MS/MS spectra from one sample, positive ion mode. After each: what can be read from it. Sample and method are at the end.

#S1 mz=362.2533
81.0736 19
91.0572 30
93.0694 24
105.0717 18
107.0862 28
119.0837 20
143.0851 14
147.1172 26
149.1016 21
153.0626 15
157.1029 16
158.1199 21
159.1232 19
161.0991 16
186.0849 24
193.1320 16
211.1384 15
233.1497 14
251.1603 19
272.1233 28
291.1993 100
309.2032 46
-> By mass alone: 159.1232 C6H15N4O+, 147.1172 C11H15+, 143.0851 C11H11+, 107.0862 C8H11+, 93.0694 C7H9+. No confident formula. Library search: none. Eluted at 889 s.

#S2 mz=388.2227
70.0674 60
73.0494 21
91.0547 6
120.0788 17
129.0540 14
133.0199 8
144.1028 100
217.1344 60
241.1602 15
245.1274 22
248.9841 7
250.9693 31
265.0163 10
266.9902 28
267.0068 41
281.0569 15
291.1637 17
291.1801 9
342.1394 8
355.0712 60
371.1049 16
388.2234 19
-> Ion C21H30N3O4+, likely [M+H]+ of C21H29N3O4; structure open. Eluted at 889 s.

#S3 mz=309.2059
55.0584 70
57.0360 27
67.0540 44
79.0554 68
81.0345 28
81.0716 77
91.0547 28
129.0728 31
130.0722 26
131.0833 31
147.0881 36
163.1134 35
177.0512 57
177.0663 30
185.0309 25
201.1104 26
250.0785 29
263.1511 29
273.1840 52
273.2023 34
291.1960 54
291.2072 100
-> Ion formula C18H29O4+; adduct and structure open. Some main peaks are unassigned, so the spectrum may be mixed. Eluted at 890 s.

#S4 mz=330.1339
91.0554 4
110.0597 5 C6H8NO+
119.0464 6
121.0258 6
134.0580 7
136.0754 19 C8H10NO+
138.0541 5 C7H8NO2+
146.0960 3
149.0775 4
158.1000 4
164.0742 7
164.1086 18
174.0936 4
176.0690 10
190.0904 7
192.1014 100 C11H14NO2+
216.0993 13
218.0799 6 C12H12NO3+
220.0671 4
262.1104 5
284.1318 5
330.1358 57 precursor
-> Ion C18H20NO5+, likely [M+H]+ of C18H19NO5; structure open. Eluted at 891 s.

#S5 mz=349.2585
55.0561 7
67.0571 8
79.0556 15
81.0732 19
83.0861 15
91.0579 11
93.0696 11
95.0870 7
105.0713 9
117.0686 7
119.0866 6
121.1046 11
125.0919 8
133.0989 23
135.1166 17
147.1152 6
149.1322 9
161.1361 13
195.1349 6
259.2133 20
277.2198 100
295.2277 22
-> Ion C18H37O6+, likely [M+H]+ of C18H36O6; structure open. Some main peaks are unassigned, so the spectrum may be mixed. Eluted at 891 s.

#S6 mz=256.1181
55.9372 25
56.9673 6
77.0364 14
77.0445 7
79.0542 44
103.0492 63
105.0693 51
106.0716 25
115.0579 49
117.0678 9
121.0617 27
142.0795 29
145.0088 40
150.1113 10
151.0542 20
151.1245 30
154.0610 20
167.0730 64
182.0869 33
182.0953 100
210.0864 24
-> By mass alone: 79.0542 C6H7+. No confident formula. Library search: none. Eluted at 893 s.

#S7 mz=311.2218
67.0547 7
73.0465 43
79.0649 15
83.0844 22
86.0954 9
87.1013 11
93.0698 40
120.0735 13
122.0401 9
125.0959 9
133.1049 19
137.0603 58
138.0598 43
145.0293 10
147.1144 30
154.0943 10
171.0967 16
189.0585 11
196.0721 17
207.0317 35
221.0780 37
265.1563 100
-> Ion formula probably C18H31O4+. Another ion of the same compound would help confirm this. Some main peaks are unassigned, so the spectrum may be mixed. Eluted at 894 s.

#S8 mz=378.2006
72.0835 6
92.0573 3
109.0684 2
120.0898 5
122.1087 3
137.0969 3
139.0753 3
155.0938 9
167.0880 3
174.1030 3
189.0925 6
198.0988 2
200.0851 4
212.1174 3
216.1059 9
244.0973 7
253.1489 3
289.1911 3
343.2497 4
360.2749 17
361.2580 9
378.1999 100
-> Ion formula probably C17H29N3NaO5+. Another ion of the same compound would help confirm this. Eluted at 894 s.

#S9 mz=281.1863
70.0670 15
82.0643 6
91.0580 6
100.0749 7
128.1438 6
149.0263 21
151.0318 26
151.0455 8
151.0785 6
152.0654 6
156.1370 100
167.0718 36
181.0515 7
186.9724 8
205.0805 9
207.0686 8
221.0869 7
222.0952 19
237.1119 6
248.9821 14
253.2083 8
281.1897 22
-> Ion C15H25N2O3+, likely [M+H]+ of C15H24N2O3; structure open. Eluted at 895 s.

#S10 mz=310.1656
69.0722 3
86.0958 25 C5H12N+
94.0396 8
107.0534 3
120.0789 2
122.0362 14 C7H6O2+•
132.1010 8 C6H14NO2+
137.0597 100 C8H9O2+
164.0464 3
179.0660 2
179.0754 2
182.0831 2
187.0757 2
216.1204 3
223.0095 2
266.1081 3
-> Ion formula probably C16H24NO5+. Eluted at 897 s.

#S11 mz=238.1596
152.0575 4
153.0677 2
166.0636 3
167.0724 6
179.0743 2
192.0828 5
193.0897 14
194.0958 9 C14H12N+
195.1043 7
206.0949 15
207.1021 4
220.1262 2
222.1262 100 C16H16N+
223.1329 19
238.1576 74 precursor
-> Ion C17H20N+, likely [M+H]+ of C17H19N; structure open. Eluted at 899 s.

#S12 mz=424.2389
85.0284 1
86.0942 2
104.0464 2
131.0413 2
166.0942 3 C6H13N3NaO+
194.0506 4
226.1035 6
226.1149 3 C8H17N3NaO3+
244.1045 6
253.1554 3
269.0733 3 C9H14N2NaO6+
276.0969 4
279.1684 8
282.1148 3
311.1585 18
325.1724 44 C14H26N2NaO5+
406.1532 5
406.2058 4
424.2389 100 precursor
-> Ion formula probably C19H35N3NaO6+. Another ion of the same compound would help confirm this. Eluted at 900 s.

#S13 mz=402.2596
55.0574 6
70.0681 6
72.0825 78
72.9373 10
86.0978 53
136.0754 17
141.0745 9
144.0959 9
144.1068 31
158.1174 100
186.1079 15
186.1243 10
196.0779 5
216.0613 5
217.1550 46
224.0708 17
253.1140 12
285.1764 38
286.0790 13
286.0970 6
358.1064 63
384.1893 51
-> Ion formula probably C19H36N3O6+. Some main peaks are unassigned, so the spectrum may be mixed. Eluted at 901 s.

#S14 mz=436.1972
128.0650 7
141.0676 7
142.0786 5
159.0809 6 C11H11O+
167.0683 9
183.0669 11 C12H9NO+•
187.0775 5
199.0710 5
201.0894 6
202.0558 8 C4H12NO8+
203.0685 9
216.0986 5
217.0919 17
219.1034 20 C16H13N+•
231.1002 18 C14H15O3+
249.1009 7
337.1015 11
339.0790 7
369.1356 6 C21H21O6+
401.1609 100 C22H25O7+
419.1656 9
436.1969 12 precursor
-> Ion formula probably C22H30NO8+. This scan alone may not settle the call. Eluted at 901 s.

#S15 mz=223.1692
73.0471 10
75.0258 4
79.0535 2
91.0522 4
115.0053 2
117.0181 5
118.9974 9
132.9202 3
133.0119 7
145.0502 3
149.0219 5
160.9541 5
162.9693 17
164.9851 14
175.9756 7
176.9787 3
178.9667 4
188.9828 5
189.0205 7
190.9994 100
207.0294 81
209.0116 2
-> Ion formula probably C14H23O2+. Another ion of the same compound would help confirm this. Some main peaks are unassigned, so the spectrum may be mixed. Eluted at 902 s.

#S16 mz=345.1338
137.0584 17
153.0729 15
161.0557 28
165.0685 27
181.0647 22 C13H9O+
188.0438 11
193.0656 15 C14H9O+
210.0627 18
210.0746 14
211.0770 13 C14H11O2+
221.0590 43
224.0774 19
225.0917 52 C15H13O2+
238.0554 32
252.0770 12 C16H12O3+•
253.0859 75 C16H13O3+
255.0648 11 C15H11O4+
267.1046 28
270.0930 20
285.1134 100 C17H17O4+
327.1252 43 C19H19O5+
345.1377 17
-> Ion C19H21O6+, likely [M+H]+ of C19H20O6; structure open. Eluted at 902 s.

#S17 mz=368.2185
69.0735 3
70.0673 100
84.0461 28
86.0986 39
160.1325 57 C8H18NO2+
166.1316 3
181.0963 92 C9H13N2O2+
207.1011 5 C12H15O3+
209.0916 47 C10H13N2O3+
257.1911 8
276.1693 7 C15H22N3O2+
294.1797 2
350.2089 9 C18H28N3O4+
-> Ion C18H30N3O5+, likely [M+H]+ of C18H29N3O5; structure open. Eluted at 902 s.

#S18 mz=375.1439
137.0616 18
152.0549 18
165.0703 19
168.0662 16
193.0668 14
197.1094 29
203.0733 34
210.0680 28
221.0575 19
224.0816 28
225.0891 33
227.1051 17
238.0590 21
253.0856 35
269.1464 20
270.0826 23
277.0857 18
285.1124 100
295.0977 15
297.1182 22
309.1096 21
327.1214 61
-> Ion formula probably C20H23O7+. This scan alone may not settle the call. Eluted at 902 s.

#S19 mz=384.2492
69.0746 28
70.0676 68
86.0948 61
112.0767 90 C6H10NO+
116.0707 19 C5H10NO2+
140.0704 100 C7H10NO2+
156.1031 7 C8H14NO2+
183.1091 11
183.1487 11 C10H19N2O+
199.0972 12 C10H15O4+
210.1038 4
225.1616 45
233.0591 4
253.1695 17 C17H21N2+
269.1730 13
295.1099 9
-> Ion C19H34N3O5+, likely [M+H]+ of C19H33N3O5; structure open. Eluted at 902 s.
Possible structures for C19H33N3O5 [M+H]+ (probability): CCC(C)C(NC(=O)C(NC(=O)C1CCCN1C(C)=O)C(C)CC)C(=O)O (in silico) 0.10; CCC(C)C(NC(=O)C(CC(C)C)NC(=O)C1CCCN1C(C)=O)C(=O)O (in silico) 0.04; CC(=O)N1CCCC1C(=O)NC(CC(C)C)C(=O)NC(CC(C)C)C(=O)O (in silico) 0.03; something else 0.83

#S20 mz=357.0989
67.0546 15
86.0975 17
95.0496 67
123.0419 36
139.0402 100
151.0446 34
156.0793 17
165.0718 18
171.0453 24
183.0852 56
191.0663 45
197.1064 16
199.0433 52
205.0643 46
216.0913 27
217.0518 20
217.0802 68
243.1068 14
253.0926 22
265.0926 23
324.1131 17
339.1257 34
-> By mass alone: 86.0975 C5H12N+, 67.0546 C5H7+. Commonly read as 86.0975 (leucine or isoleucine immonium), though other structures fit. No confident formula. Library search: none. Eluted at 903 s.

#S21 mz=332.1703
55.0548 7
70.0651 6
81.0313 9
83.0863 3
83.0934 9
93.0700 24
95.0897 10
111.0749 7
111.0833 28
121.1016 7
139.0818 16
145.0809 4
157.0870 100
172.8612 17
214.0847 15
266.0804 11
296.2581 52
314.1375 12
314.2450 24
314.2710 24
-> By mass alone: 121.1016 C9H13+, 93.0700 C7H9+, 70.0651 C4H8N+, 55.0548 C4H7+. No confident formula. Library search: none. Eluted at 904 s.

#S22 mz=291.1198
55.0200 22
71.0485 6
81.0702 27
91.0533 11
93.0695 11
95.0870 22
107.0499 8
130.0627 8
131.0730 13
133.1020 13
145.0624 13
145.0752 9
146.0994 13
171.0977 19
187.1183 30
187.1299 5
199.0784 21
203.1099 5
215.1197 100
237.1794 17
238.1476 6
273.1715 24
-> Mass differences fit C6H10O4 to 145.0624. By mass alone: 133.1020 C10H13+, 107.0499 C7H7O+, 93.0695 C7H9+, 81.0702 C6H9+. No confident formula. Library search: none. Eluted at 906 s.

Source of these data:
Source given for the study: vinegar
MS platform: Agilent 5977B,  TripleTOF5600
Material: commercial vinegar
Data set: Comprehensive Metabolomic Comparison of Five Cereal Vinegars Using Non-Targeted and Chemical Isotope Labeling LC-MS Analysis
Tags: GC-MS, LC-MS
Accession: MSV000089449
